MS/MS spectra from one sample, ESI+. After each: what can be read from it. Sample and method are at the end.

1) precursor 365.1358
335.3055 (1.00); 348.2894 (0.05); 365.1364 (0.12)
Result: Ion formula probably C20H22NaO5+. This scan alone may not settle the call. Much of the strong signal is not assigned to this ion. Retention time: 6.4 min.

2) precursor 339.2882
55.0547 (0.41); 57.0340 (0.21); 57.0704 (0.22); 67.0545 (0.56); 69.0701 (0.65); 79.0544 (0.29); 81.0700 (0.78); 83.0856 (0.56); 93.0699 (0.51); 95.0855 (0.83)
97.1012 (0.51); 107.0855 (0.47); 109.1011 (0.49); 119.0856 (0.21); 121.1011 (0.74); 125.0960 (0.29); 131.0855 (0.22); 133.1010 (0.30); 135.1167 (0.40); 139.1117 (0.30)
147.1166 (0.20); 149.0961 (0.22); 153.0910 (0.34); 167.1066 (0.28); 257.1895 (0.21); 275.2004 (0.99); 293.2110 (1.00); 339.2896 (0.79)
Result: Ion formula C21H39O3+; adduct and structure open. Likely class: Glycerolipids. Retention time: 6.4 min.
Assigned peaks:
- 55.0547 = C4H7+
- 57.0340 = C3H5O+
- 57.0704 = C4H9+
- 67.0545 = C5H7+
- 69.0701 = C5H9+
- 79.0544 = C6H7+
- 81.0700 = C6H9+
- 83.0856 = C6H11+
- 93.0699 = C7H9+
- 95.0855 = C7H11+
- 97.1012 = C7H13+
- 107.0855 = C8H11+
- 109.1011 = C8H13+
- 119.0856 = C9H11+
- 125.0960 = C8H13O+
- 131.0855 = C10H11+
- 133.1010 = C10H13+
- 135.1167 = C10H15+
- 139.1117 = C9H15O+
- 147.1166 = C11H15+
- 149.0961 = C10H13O+
- 153.0910 = C9H13O2+
- 167.1066 = C10H15O2+
- 339.2896 = precursor

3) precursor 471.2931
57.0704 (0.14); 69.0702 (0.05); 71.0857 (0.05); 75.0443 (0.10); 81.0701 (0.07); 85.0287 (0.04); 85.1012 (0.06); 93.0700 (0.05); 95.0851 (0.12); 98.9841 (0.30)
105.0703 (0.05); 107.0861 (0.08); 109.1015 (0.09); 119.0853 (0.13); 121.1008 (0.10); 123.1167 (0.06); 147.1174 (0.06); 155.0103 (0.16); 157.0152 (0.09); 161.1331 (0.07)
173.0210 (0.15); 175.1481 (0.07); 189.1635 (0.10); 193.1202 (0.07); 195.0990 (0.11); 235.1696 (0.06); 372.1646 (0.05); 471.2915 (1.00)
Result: Fragments with one fitting formula: 123.1167 C9H15+, 119.0853 C9H11+, 109.1015 C8H13+, 105.0703 C8H9+, 95.0851 C7H11+, 93.0700 C7H9+, 85.1012 C6H13+, 85.0287 C4H5O2+, 81.0701 C6H9+, 75.0443 C3H7O2+, 71.0857 C5H11+, 69.0702 C5H9+. Retention time: 6.5 min.

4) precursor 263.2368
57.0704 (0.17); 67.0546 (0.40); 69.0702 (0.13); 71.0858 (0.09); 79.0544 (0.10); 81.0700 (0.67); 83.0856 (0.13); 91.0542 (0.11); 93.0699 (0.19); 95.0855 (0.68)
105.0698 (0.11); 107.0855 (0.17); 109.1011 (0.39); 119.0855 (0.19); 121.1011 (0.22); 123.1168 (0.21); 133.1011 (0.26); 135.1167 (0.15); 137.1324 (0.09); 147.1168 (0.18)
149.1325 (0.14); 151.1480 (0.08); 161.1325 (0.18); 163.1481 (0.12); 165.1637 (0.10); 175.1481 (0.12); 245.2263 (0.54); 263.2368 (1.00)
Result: Ion formula C18H31O+; adduct and structure open. Retention time: 6.5 min.
Assigned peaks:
- 57.0704 = C4H9+
- 67.0546 = C5H7+
- 69.0702 = C5H9+
- 71.0858 = C5H11+
- 79.0544 = C6H7+
- 81.0700 = C6H9+
- 83.0856 = C6H11+
- 91.0542 = C7H7+
- 93.0699 = C7H9+
- 95.0855 = C7H11+
- 105.0698 = C8H9+
- 107.0855 = C8H11+
- 109.1011 = C8H13+
- 119.0855 = C9H11+
- 123.1168 = C9H15+
- 133.1011 = C10H13+
- 135.1167 = C10H15+
- 137.1324 = C10H17+
- 147.1168 = C11H15+
- 149.1325 = C11H17+
- 151.1480 = C11H19+
- 161.1325 = C12H17+
- 163.1481 = C12H19+
- 165.1637 = C12H21+ (C6H10O lost)
- 175.1481 = C13H19+ (C5H12O lost)
- 245.2263 = C18H29+ (H2O lost)
- 263.2368 = precursor

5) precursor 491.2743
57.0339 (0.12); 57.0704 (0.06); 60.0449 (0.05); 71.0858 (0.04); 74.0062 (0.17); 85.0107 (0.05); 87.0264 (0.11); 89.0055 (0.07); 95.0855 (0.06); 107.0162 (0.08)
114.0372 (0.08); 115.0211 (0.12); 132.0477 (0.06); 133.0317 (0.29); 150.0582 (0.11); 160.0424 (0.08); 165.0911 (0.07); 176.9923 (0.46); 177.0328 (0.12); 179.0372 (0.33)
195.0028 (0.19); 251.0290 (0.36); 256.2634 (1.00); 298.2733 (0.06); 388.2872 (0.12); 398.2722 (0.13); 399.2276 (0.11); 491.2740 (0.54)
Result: Ion formula C22H45NaO8P+; adduct and structure open. This scan alone may not settle the call. Much of the strong signal is not assigned to this ion. Retention time: 6.6 min.

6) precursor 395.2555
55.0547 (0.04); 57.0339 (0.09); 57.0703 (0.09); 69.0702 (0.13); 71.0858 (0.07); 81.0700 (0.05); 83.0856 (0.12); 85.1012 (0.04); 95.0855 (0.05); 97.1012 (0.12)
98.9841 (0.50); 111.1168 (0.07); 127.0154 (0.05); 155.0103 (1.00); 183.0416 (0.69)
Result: A weak lead: LPA O-16:1, C19H39O6P, [M+H]+. Retention time: 6.6 min.
Assigned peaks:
- 57.0339 = C3H5O+
- 57.0703 = C4H9+
- 69.0702 = C5H9+
- 71.0858 = C5H11+
- 81.0700 = C6H9+
- 83.0856 = C6H11+
- 95.0855 = C7H11+
- 97.1012 = C7H13+
- 98.9841 = H4O4P+
- 111.1168 = C8H15+
- 127.0154 = C2H8O4P+
- 155.0103 = C3H8O5P+
- 183.0416 = C5H12O5P+

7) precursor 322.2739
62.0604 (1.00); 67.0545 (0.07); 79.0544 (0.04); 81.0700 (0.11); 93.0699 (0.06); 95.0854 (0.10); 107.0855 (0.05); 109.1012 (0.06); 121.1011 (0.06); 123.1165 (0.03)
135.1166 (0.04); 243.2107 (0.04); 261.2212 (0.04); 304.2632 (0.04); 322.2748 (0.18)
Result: A weak lead: NAE 18:3, C20H35NO2, [M+H]+. Retention time: 6.6 min.
Assigned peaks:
- 62.0604 = C2H8NO+
- 67.0545 = C5H7+
- 81.0700 = C6H9+
- 93.0699 = C7H9+
- 95.0854 = C7H11+
- 107.0855 = C8H11+
- 109.1012 = C8H13+
- 135.1166 = C10H15+
- 243.2107 = C18H27+ (C2H9NO2 lost)
- 261.2212 = C18H29O+ (C2H7NO lost)
- 322.2748 = precursor

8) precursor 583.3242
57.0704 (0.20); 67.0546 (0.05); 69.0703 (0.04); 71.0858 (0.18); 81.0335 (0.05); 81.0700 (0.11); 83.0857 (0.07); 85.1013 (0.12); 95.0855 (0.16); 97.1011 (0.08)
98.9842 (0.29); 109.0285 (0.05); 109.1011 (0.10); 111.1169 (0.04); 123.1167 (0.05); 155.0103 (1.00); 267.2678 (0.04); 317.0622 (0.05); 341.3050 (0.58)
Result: Probably LPI 18:0, C27H53O12P, as [M+H-H2O]+. Retention time: 6.7 min.
Assigned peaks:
- 57.0704 = C4H9+
- 67.0546 = C5H7+
- 69.0703 = C5H9+
- 71.0858 = C5H11+
- 81.0335 = C5H5O+
- 81.0700 = C6H9+
- 83.0857 = C6H11+
- 85.1013 = C6H13+
- 95.0855 = C7H11+
- 97.1011 = C7H13+
- 98.9842 = H4O4P+
- 109.0285 = C6H5O2+
- 109.1011 = C8H13+
- 111.1169 = C8H15+
- 123.1167 = C9H15+
- 155.0103 = C3H8O5P+
- 317.0622 = C9H18O10P+
- 341.3050 = C21H41O3+

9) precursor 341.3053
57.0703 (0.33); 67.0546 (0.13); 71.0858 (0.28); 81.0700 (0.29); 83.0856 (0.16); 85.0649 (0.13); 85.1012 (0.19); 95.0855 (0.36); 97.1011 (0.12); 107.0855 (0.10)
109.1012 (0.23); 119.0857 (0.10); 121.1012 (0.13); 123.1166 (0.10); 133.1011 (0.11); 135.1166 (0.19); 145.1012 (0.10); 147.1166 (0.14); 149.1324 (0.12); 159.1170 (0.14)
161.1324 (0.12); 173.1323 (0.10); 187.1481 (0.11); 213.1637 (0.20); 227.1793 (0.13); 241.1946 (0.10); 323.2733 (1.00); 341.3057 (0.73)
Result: Ion formula C21H41O3+; adduct and structure open. Retention time: 6.7 min.
Assigned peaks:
- 57.0703 = C4H9+
- 67.0546 = C5H7+
- 71.0858 = C5H11+
- 81.0700 = C6H9+
- 83.0856 = C6H11+
- 85.0649 = C5H9O+
- 85.1012 = C6H13+
- 95.0855 = C7H11+
- 97.1011 = C7H13+
- 107.0855 = C8H11+
- 109.1012 = C8H13+
- 119.0857 = C9H11+
- 123.1166 = C9H15+
- 133.1011 = C10H13+
- 135.1166 = C10H15+
- 145.1012 = C11H13+
- 147.1166 = C11H15+
- 149.1324 = C11H17+
- 159.1170 = C12H15+
- 161.1324 = C12H17+
- 173.1323 = C13H17+
- 187.1481 = C14H19+
- 341.3057 = precursor

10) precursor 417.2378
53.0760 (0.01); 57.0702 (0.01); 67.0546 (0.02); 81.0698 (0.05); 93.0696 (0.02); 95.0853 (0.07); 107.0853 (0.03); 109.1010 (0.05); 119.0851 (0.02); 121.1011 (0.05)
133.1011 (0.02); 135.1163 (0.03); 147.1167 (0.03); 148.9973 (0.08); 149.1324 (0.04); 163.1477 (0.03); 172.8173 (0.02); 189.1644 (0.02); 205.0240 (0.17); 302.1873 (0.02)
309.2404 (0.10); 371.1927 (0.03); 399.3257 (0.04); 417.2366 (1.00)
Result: C19H39NaO6P+; most likely C19H39O6P as [M+Na]+. No structure assigned. This scan alone may not settle the call. Retention time: 6.7 min.
Assigned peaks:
- 57.0702 = C4H9+
- 67.0546 = C5H7+
- 81.0698 = C6H9+
- 93.0696 = C7H9+
- 95.0853 = C7H11+
- 107.0853 = C8H11+
- 109.1010 = C8H13+
- 119.0851 = C9H11+
- 133.1011 = C10H13+
- 135.1163 = C10H15+
- 147.1167 = C11H15+
- 148.9973 = C2H7NaO4P+
- 149.1324 = C11H17+
- 163.1477 = C12H19+
- 189.1644 = C14H21+
- 205.0240 = C5H11NaO5P+
- 309.2404 = C17H34NaO3+
- 417.2366 = precursor

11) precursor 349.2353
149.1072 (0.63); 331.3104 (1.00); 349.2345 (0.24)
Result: Ion formula probably C19H34NaO4+. This ion alone may not settle the call. Much of the strong signal is not assigned to this ion. Retention time: 6.7 min.

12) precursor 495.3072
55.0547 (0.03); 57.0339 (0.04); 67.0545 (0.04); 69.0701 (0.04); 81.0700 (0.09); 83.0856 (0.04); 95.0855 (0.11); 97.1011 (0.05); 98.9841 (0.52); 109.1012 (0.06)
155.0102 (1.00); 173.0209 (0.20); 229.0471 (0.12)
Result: C24H48O8P+; most likely C24H47O8P as [M+H]+. No structure assigned. Retention time: 6.7 min.
Assigned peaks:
- 67.0545 = C5H7+
- 69.0701 = C5H9+
- 81.0700 = C6H9+
- 83.0856 = C6H11+
- 95.0855 = C7H11+
- 97.1011 = C7H13+
- 98.9841 = H4O4P+
- 109.1012 = C8H13+
- 155.0102 = C3H8O5P+
- 173.0209 = C3H10O6P+
- 229.0471 = C6H14O7P+

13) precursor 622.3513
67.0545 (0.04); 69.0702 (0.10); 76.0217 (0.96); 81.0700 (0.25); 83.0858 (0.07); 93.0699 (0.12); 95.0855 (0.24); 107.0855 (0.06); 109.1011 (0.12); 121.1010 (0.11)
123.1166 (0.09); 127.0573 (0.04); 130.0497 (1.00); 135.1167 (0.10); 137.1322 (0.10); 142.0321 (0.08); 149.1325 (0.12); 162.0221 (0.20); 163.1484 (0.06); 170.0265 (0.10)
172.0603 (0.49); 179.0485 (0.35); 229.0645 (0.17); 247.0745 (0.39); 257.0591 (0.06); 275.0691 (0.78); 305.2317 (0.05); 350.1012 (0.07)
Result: C32H52N3O7S+; most likely C32H51N3O7S as [M+H]+. No structure assigned. Retention time: 6.7 min.
Assigned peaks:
- 67.0545 = C5H7+
- 69.0702 = C5H9+
- 76.0217 = C2H6NS+
- 81.0700 = C6H9+
- 83.0858 = C6H11+
- 93.0699 = C7H9+
- 95.0855 = C7H11+
- 107.0855 = C8H11+
- 109.1011 = C8H13+
- 123.1166 = C9H15+
- 127.0573 = C7H11S+
- 130.0497 = C5H8NO3+
- 135.1167 = C10H15+
- 137.1322 = C10H17+
- 142.0321 = C6H8NOS+
- 149.1325 = C11H17+
- 162.0221 = C5H8NO3S+
- 163.1484 = C12H19+
- 170.0265 = C7H8NO2S+
- 172.0603 = C7H10NO4+
- 305.2317 = C16H33O5+
- 350.1012 = C12H20N3O7S+
Chance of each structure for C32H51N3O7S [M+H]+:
- CC(=O)NC(CCC(=O)NC(CS)C(=O)NCC(=O)OCC=C(C)CCC=C(C)CCC=C(C)CCC=C(C)C)C(=O)O (in silico), p=0.08
- CC(=O)NC(CCC(=O)NC(CSCC=C(C)CCC=C(C)CCC=C(C)CCC=C(C)C)C(=O)NCC(=O)O)C(=O)O (in silico), p=0.03
- not listed, p=0.89

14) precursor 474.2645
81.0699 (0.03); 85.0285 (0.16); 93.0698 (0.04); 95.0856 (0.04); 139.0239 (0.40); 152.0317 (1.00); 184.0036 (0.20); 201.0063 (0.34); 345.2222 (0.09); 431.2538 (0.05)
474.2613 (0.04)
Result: C25H41NNaO4S+; most likely C25H41NO4S as [M+Na]+. No structure assigned. Retention time: 6.7 min.
Assigned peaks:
- 85.0285 = C4H5O2+
- 152.0317 = C5H7NNaO3+
- 345.2222 = C20H34NaOS+
- 474.2613 = precursor
Chance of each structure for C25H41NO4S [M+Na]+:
- CC(=O)NC(CS(=O)CC=C(C)CCC=C(C)CCC=C(C)CCC=C(C)C)C(=O)O, p=0.48
- not listed, p=0.52

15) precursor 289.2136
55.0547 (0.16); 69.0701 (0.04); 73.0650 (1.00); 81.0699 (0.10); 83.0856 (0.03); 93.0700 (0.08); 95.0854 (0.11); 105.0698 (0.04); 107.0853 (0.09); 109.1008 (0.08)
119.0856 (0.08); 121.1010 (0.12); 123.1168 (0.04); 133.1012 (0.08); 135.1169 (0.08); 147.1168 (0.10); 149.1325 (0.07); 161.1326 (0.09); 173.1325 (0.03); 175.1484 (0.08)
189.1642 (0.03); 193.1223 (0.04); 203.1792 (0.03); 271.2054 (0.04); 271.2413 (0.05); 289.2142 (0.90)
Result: Ion formula probably C17H30NaO2+. This ion alone may not settle the call. Retention time: 6.7 min.
Assigned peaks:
- 55.0547 = C4H7+
- 73.0650 = C4H9O+
- 81.0699 = C6H9+
- 93.0700 = C7H9+
- 95.0854 = C7H11+
- 105.0698 = C8H9+
- 107.0853 = C8H11+
- 109.1008 = C8H13+
- 119.0856 = C9H11+
- 133.1012 = C10H13+
- 135.1169 = C10H15+
- 147.1168 = C11H15+
- 149.1325 = C11H17+
- 161.1326 = C12H17+
- 175.1484 = C13H19+
- 289.2142 = precursor

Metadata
Source given for the study: environmental samples
Acquired on: Q Exactive
Method: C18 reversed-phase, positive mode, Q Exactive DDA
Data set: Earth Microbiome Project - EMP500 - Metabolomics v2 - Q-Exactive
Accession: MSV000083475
